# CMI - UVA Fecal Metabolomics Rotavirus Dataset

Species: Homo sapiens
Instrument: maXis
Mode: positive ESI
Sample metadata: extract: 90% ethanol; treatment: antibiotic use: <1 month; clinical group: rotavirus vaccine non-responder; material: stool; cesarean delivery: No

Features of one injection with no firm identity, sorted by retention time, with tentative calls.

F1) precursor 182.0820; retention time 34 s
{"msms": {"91.055": [36, "C7H7+ benzyl/tropylium"],"95.048": [9, "C6H7O+ (*c1ccc(O)cc1)"],"97.968": 19,"119.048": 39,"123.044": [40, "C7H7O2+ (C2H5NO lost)"],"136.076": [100, "C8H10NO+ tyrosine immonium"],"137.082": 12,"141.960": 9,"147.046": 16,"159.967": 14,"164.071": [19, "C9H10NO2+ (H2O lost)"],"165.055": [91, "C9H9O3+ (NH3 lost)"],"166.062": [10, "C9H10O3+•"],"182.081": [24, "C9H12NO3+ precursor"]}}
ID: Best structure, with high confidence: Tyrosine, NC(Cc1ccc(O)cc1)C(=O)O (C9H11NO3, [M+H]+). This scan alone may not settle the call. Estimated probability 0.91.
Candidates for C9H11NO3 [M+H]+, with the chance of each: Tyrosine, NC(Cc1ccc(O)cc1)C(=O)O, p=91% | none of these, p=9%

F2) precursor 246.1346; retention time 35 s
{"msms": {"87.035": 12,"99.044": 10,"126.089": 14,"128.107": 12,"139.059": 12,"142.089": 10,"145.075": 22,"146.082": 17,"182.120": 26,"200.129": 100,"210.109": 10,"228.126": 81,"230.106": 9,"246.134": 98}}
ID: Ion C11H20NO5+, likely [M+H]+ of C11H19NO5; structure open.

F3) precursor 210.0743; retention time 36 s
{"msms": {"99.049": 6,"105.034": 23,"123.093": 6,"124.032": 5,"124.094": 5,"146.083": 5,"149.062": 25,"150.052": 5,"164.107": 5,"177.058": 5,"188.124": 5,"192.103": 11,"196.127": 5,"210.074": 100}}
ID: Ion formula C8H13NNaO4+; adduct and structure open. Another ion of the same compound would help confirm this.

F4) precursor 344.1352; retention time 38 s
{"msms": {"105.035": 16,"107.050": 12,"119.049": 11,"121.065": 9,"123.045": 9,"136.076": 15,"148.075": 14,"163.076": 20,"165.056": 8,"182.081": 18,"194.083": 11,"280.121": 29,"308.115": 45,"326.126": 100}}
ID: Ion formula C15H22NO8+; adduct and structure open. This scan alone may not settle the call.

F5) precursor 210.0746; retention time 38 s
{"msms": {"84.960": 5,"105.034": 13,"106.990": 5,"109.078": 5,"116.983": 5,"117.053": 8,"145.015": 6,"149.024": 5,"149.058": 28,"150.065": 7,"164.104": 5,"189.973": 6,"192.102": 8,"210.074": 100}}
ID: Ion formula C8H13NNaO4+; adduct and structure open. Another ion of the same compound would help confirm this.

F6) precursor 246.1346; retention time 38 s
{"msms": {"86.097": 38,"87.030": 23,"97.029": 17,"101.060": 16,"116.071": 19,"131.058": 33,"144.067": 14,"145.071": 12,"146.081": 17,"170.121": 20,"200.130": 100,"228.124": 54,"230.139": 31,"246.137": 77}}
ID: Neutral losses: H2O to 228.124, CH2O2 to 200.130. Fragments with one fitting formula: 116.071 C5H10NO2+, 101.060 C5H9O2+, 97.029 C5H5O2+, 86.097 C5H12N+. Possible markers: 86.097 (leucine or isoleucine immonium). No formula scored well. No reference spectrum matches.

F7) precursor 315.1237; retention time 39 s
{"msms": {"83.048": 3,"98.060": 5,"105.034": [33, "C7H5O+"],"123.045": [6, "C7H7O2+ (C11H12O3 lost)"],"135.074": 5,"149.060": [100, "C9H9O2+ (C9H10O3 lost)"],"150.062": 8,"160.073": 5,"169.097": 3,"196.095": 4,"250.110": 6,"278.102": 3,"290.057": 3,"296.116": 15}}
ID: Ion C18H19O5+, likely [M+H]+ of C18H18O5; structure open. This scan alone may not settle the call. Estimated probability 0.78.
Candidates for C18H18O5 [M+H]+, with the chance of each: Diethylene glycol dibenzoate, O=C(OCCOCCOC(=O)c1ccccc1)c1ccccc1, p=31% | none of these, p=69%

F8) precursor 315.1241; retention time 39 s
{"msms": {"105.032": 34,"107.050": 3,"110.031": 3,"123.046": 7,"149.060": [100, "C9H9O2+ (C9H10O3 lost)"],"150.061": 6,"154.047": 3,"165.061": 4,"169.035": 9,"201.065": 3,"250.110": 7,"251.113": 4,"278.100": 10,"296.114": 18}}
ID: Tentatively Diethylene glycol dibenzoate, O=C(OCCOCCOC(=O)c1ccccc1)c1ccccc1 or a related isomer (C18H18O5, [M+H]+). This scan alone may not settle the call. Estimated probability 0.63.
Candidates for C18H18O5 [M+H]+, with the chance of each: Diethylene glycol dibenzoate, O=C(OCCOCCOC(=O)c1ccccc1)c1ccccc1, p=35% | none of these, p=65%

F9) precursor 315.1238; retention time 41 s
{"msms": {"105.033": [28, "C7H5O+"],"123.044": [7, "C7H7O2+ (C11H12O3 lost)"],"135.069": 4,"149.061": [100, "C9H9O2+ (C9H10O3 lost)"],"150.062": 5,"152.010": 3,"169.037": 14,"169.096": 3,"196.100": 3,"250.110": 4,"274.131": 3,"278.101": 3,"296.118": 15,"298.126": 3}}
ID: Tentatively Diethylene glycol dibenzoate, O=C(OCCOCCOC(=O)c1ccccc1)c1ccccc1 or a related isomer (C18H18O5, [M+H]+). Estimated probability 0.68.
Candidates for C18H18O5 [M+H]+, with the chance of each: Diethylene glycol dibenzoate, O=C(OCCOCCOC(=O)c1ccccc1)c1ccccc1, p=43% | none of these, p=57%

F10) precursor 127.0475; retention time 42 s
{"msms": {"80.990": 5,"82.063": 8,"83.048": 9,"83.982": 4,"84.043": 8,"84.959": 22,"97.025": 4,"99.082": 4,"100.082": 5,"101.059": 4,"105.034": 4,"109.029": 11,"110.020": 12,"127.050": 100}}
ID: Neutral losses: NH3 to 110.020. No formula scored well. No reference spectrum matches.

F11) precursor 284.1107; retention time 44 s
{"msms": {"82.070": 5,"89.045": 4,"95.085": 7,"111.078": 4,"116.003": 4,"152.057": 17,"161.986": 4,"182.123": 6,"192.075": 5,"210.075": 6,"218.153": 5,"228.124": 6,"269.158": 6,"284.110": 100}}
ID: Fragments with one fitting formula: 95.085 C7H11+. No formula scored well. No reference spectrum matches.

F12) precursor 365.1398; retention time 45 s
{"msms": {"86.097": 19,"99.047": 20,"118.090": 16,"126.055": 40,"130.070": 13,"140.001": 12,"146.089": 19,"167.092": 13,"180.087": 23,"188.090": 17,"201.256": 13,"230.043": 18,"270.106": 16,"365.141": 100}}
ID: Fragments with one fitting formula: 126.055 C6H8NO2+, 86.097 C5H12N+. Possible markers: 86.097 (leucine or isoleucine immonium). No formula scored well. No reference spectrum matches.

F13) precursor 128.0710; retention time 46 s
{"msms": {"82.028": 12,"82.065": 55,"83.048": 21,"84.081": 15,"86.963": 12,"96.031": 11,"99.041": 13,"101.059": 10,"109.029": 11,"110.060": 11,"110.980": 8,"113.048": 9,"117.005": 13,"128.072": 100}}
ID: Ion C6H10NO2+, likely [M+H]+ of C6H9NO2; structure open.

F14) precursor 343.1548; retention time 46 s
{"msms": {"96.044": 7,"97.027": 6,"99.043": 8,"105.034": [75, "C7H5O+"],"123.045": [12, "C7H7O2+"],"148.077": 11,"163.076": [100, "C10H11O2+ (C10H12O3 lost)"],"165.055": [12, "C9H9O3+ (C11H14O2 lost)"],"189.011": 12,"217.121": 7,"236.094": 7,"308.117": 18,"326.123": 48,"327.119": 8}}
ID: [M+H]+ of C20H22O5; probably Di(propylene glycol) dibenzoate, CC(COCC(C)OC(=O)c1ccccc1)OC(=O)c1ccccc1 or a near isomer. Estimated probability 0.75.
Candidates for C20H22O5 [M+H]+, with the chance of each: Di(propylene glycol) dibenzoate, CC(COCC(C)OC(=O)c1ccccc1)OC(=O)c1ccccc1, p=43% | 3-(3-benzoyloxypropoxy)propyl benzoate, O=C(OCCCOCCCOC(=O)c1ccccc1)c1ccccc1, p=12% | 2-(2-benzoyloxypropoxy)propyl benzoate, CC(COC(=O)c1ccccc1)OCC(C)OC(=O)c1ccccc1, p=10% | none of these, p=35%

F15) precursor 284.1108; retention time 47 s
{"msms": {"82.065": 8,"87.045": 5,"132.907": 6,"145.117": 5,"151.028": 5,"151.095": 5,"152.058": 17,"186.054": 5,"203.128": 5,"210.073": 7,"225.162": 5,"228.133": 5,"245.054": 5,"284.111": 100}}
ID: Fragments with one fitting formula: 87.045 C4H7O2+, 82.065 C5H8N+. No formula scored well. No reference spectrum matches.

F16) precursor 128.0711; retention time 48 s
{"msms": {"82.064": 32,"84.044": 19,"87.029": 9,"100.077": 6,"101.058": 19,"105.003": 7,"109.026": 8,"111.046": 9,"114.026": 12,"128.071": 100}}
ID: Ion formula C6H10NO2+; adduct and structure open.

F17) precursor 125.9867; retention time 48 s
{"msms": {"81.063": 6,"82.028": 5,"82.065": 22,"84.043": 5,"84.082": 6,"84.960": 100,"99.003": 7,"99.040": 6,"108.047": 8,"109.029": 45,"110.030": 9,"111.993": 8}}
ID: Likely inorganic or metal-containing ion. Estimated probability 0.80.

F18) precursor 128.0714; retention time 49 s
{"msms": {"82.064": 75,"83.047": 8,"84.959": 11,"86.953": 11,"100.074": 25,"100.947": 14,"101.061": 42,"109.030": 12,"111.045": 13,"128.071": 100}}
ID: Ion formula probably C6H10NO2+.

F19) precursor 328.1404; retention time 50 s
{"msms": {"119.050": [26, "C8H7O+"],"123.043": 11,"136.076": [13, "C8H10NO+ (C7H12O6 lost)"],"137.080": 14,"145.074": 17,"146.082": [12, "C6H12NO3+ (C9H10O4 lost)"],"148.077": [12, "C9H10NO+ (C6H12O6 lost)"],"149.059": 25,"210.073": 33,"238.109": [17, "C12H16NO4+ (C3H6O3 lost)"],"264.125": 37,"292.119": [34, "C15H18NO5+ (2 H2O lost)"],"310.130": [100, "C15H20NO6+ (H2O lost)"],"311.131": 36}}
ID: Ion formula probably C15H22NO7+. This scan alone may not settle the call. Estimated probability 0.89.

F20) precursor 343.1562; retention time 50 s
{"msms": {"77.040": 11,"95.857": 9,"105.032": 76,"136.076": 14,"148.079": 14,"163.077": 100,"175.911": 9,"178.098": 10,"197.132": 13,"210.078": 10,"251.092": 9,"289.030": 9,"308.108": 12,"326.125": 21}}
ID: Ion formula probably C20H23O5+.

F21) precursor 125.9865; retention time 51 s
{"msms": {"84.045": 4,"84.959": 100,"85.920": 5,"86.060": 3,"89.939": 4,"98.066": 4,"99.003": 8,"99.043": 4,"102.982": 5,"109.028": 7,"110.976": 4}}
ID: Likely inorganic or metal-containing ion. This scan alone may not settle the call. Estimated probability 0.78.

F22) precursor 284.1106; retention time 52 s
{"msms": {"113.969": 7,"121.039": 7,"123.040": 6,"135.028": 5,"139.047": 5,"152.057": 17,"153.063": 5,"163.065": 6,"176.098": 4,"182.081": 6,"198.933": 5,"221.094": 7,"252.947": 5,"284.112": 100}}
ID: No formula scored well. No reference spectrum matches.

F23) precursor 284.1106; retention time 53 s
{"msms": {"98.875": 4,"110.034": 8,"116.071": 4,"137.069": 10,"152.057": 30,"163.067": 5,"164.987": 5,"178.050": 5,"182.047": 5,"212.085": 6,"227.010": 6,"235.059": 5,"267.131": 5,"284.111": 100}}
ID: Fragments with one fitting formula: 116.071 C5H10NO2+. No formula scored well. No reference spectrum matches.

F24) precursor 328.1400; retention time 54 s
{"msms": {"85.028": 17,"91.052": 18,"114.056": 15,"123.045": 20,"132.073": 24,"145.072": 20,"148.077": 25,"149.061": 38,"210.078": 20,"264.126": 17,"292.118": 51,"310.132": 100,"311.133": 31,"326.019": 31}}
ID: Ion formula probably C15H22NO7+.

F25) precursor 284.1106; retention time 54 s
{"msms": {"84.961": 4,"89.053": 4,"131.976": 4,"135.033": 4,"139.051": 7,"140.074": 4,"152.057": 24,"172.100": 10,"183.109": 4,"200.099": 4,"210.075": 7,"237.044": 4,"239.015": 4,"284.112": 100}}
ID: Fragments with one fitting formula: 139.051 C6H7N2O2+. No formula scored well. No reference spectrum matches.

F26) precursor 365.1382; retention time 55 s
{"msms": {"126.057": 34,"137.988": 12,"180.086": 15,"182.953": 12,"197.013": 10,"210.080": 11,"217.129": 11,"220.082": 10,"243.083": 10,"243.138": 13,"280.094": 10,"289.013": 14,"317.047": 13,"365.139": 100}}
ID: No formula scored well. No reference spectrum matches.

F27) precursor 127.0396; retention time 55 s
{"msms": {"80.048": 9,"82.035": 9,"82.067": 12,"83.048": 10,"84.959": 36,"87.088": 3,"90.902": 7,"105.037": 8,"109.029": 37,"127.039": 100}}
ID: Ion formula C6H7O3+; adduct and structure open.

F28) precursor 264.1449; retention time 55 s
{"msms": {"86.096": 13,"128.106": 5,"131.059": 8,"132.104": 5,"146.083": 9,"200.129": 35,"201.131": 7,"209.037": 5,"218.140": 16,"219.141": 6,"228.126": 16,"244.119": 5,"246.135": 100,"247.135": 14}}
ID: Ion formula probably C11H22NO6+. This scan alone may not settle the call.

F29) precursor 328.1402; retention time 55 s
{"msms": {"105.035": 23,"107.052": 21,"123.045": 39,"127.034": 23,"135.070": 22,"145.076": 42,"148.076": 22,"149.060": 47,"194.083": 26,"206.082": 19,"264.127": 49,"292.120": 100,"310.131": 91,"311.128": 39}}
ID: Ion formula C15H22NO7+; adduct and structure open. This scan alone may not settle the call. Much of the strong signal is not assigned to this ion.
